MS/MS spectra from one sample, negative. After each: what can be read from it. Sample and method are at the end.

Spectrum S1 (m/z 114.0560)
pic 66.0349 / 1 [C4H4N- loss of CH4O2], pic 86.0252 / 1 [C3H4NO2- loss of C2H4], pic 94.9418 / 1, pic 114.0560 / 100 [C5H8NO2- precursor]
Which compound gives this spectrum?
Likely formula C5H9NO2 ([M-H]-, ion C5H8NO2-). RT 11.1 min. CE 40.

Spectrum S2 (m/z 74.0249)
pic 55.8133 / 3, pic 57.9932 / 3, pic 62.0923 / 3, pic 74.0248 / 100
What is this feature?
Best ion formula, uncertain: C2H4NO2-. A better scan would help confirm this. RT 11.0 min. CE 40.

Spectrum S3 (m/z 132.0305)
pic 71.0138 / 11 [C3H3O2- loss of CH3NO2], pic 86.0923 / 3, pic 88.0406 / 100 [C3H6NO2- loss of CO2], pic 104.9689 / 3, pic 114.0196 / 5 [C4H4NO3- loss of H2O], pic 115.0038 / 30 [C4H3O4- loss of NH3], pic 132.0303 / 55 [C4H6NO4- precursor]
Best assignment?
[M-H]- of C4H7NO4, probably Aspartic acid, NC(CC(=O)O)C(=O)O. Class: Carboxylic acids and derivatives. RT 11.0 min. CE 40.
Ranked candidates for C4H7NO4 [M-H]-: Aspartic acid, NC(CC(=O)O)C(=O)O: 0.79; not listed: 0.21

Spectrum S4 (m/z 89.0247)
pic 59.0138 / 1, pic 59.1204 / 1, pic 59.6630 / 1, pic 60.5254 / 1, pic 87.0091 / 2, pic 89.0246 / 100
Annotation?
Likely formula C3H6O3 ([M-H]-, ion C3H5O3-). RT 11.0 min. CE 40.

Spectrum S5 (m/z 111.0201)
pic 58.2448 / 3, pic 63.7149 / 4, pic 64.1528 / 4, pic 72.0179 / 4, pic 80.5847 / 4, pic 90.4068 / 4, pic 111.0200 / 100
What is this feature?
Best ion formula, uncertain: C4H3N2O2-. A better scan would help confirm this. RT 11.0 min. CE 40.

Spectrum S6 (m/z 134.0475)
pic 53.1611 / 1, pic 56.3808 / 1, pic 57.7563 / 1, pic 62.6299 / 1, pic 80.1646 / 1, pic 107.0362 / 8 [C4H3N4- loss of HCN], pic 124.9888 / 1, pic 134.0472 / 100 [C5H4N5- precursor]
What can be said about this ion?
Best ion formula, uncertain: C5H4N5-. RT 10.7 min. CE 40.

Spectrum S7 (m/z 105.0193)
pic 59.0137 / 100 [C2H3O2- loss of CH2O2], pic 94.6302 / 22, pic 95.6617 / 21, pic 98.8165 / 25, pic 105.0194 / 50 [C3H5O4- precursor]
Annotation?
Composition C3H5O4-; not identified further. A better scan would help confirm this. RT 11.0 min. CE 40.

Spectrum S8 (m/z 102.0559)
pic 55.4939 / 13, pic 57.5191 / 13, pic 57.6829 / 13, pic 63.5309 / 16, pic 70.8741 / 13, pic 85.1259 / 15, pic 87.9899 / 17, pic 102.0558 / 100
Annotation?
Composition C4H8NO2-; not identified further. A better scan would help confirm this. RT 11.0 min. CE 40.

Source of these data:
Organism: Homo sapiens
MS platform: Thermo Q Exactive Plus Orbitrap
Study design: Metabolomics of myeloid cells isolated from glioblastoma patients, comparing tumor-infiltrating cells with peripheral blood cells. The study examines the creatine pathway in tumor-associated myeloid cells.
Clinical group: glioblastoma
Material: peripheral blood myeloid cells
Run details: treatment: PBMC; chromatography: HILIC; Water''s Xbridge amide (100 x 3mm, 3.5 um)
Dataset: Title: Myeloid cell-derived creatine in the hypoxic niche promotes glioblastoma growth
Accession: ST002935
